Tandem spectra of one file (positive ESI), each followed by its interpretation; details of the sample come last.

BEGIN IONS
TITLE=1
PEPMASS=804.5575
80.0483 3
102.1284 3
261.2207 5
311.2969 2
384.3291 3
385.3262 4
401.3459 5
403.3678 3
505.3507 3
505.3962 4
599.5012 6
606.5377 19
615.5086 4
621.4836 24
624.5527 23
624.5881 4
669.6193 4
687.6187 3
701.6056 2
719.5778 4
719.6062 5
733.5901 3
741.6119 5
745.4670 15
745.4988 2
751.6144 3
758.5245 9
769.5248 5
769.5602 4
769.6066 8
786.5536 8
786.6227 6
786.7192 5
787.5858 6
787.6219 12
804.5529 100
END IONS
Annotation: Ion formula probably C46H79NO8P+. A better scan would help confirm this. Elutes at 626 s.

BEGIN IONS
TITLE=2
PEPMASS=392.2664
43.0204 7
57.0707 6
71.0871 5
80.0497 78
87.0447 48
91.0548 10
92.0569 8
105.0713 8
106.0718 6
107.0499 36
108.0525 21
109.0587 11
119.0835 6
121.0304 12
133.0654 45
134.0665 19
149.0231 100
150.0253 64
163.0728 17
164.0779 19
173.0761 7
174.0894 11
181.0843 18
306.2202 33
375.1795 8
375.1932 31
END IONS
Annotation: Low-mass fragments fit 107.0499 C7H7O+, 91.0548 C7H7+, 87.0447 C4H7O2+, 80.0497 C5H6N+, 57.0707 C4H9+. No formula scored well. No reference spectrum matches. Elutes at 620 s.

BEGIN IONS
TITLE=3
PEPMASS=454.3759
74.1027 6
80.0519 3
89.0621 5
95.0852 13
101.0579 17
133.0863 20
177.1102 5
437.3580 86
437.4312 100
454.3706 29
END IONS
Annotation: Low-mass fragments fit 133.0863 C6H13O3+, 95.0852 C7H11+. Commonly read as 133.0863 (polyethylene glycol unit), though other structures fit. No formula scored well. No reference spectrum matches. Elutes at 620 s.

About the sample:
Source given for the study: unidentified soil organisms
Instrument: TripleTOF 5600
Material: soil
Method: positive mode, TripleTOF 5600
Dataset: Nitrogen deposition soil samples
Keywords: untargeted soil metabolomics
Repository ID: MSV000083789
